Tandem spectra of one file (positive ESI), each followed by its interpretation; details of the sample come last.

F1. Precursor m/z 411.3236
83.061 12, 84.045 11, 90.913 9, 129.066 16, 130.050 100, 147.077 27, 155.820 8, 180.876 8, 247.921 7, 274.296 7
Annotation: Tentatively the lipid FA 18:1 amide of glutamine (C23H42N2O4, [M+H]+). Estimated probability 0.63. Retention 412 s.
Peak assignments: 147.077 C5H11N2O3+; 130.050 C5H8NO3+; 129.066 C5H9N2O2+; 84.045 C4H6NO+; 83.061 C4H7N2+

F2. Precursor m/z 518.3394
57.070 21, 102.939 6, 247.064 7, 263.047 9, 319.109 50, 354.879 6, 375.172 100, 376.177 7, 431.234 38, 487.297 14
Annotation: Neutral losses: CH5N to 487.297. Small ions: 57.070 C4H9+. Retention 461 s.

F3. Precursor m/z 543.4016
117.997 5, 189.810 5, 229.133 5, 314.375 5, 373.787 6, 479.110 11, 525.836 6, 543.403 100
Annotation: Tentative composition C32H56NaO5+. This ion alone may not settle the call. Retention 494 s.

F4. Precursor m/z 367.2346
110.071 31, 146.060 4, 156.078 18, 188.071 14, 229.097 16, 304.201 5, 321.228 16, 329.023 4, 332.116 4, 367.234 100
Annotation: Tentative composition C18H31N4O4+. Estimated probability 0.56. Retention 58 s.
Ranked candidates for C18H30N4O4 [M+H]+: 0.08 CCCCCCCCC(=O)NCCC(=O)NC(Cc1cnc[nH]1)C(=O)O; 0.04 CCCCCCC(=O)NC(C(=O)NC(Cc1cnc[nH]1)C(=O)O)C(C)C (in silico); 0.88 none of these
Peak assignments: 367.234 C18H31N4O4+ precursor; 321.228 C17H29N4O2+ (CH2O2 lost); 304.201 C17H26N3O2+ (CH5NO2 lost); 188.071 C11H10NO2+ (C7H21N3O2 lost); 146.060 C9H8NO+; 110.071 C5H8N3+

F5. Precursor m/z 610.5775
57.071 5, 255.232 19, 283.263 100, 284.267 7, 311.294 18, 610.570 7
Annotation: Ion formula C38H76NO4+; adduct and structure open. Estimated probability 1.00. Retention 478 s.
Ranked candidates for C38H76NO4 [M]+: 0.30 bis(2-hexadecanoyloxyethyl)-dimethylazanium, CCCCCCCCCCCCCCCC(=O)OCC[N+](C)(C)CCOC(=O)CCCCCCCCCCCCCCC; 0.70 none of these
Peak assignments: 610.570 C38H76NO4+ precursor; 311.294 C20H39O2+; 283.263 C18H35O2+; 255.232 C16H31O2+; 57.071 C4H9+

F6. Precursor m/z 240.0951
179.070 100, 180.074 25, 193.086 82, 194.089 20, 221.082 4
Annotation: Likely formula C12H14O5 ([M+H]+, ion C12H15O5+). What was isolated is the M+1 isotope of that ion. Estimated probability 0.90. Retention 184 s.

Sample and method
Species: Homo sapiens
MS platform: Q Exactive
Study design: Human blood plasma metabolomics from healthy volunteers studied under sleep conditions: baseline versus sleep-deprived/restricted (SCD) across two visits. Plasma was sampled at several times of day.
Clinical group: sleep deprivation
Time: Visit2
Material: blood plasma
Method: C18 positive mode Q Exactive
Extract: methanol-water (4:1)
Sampling clock time: 17:20
Study: ONR Primary - Human-Plasma
Repository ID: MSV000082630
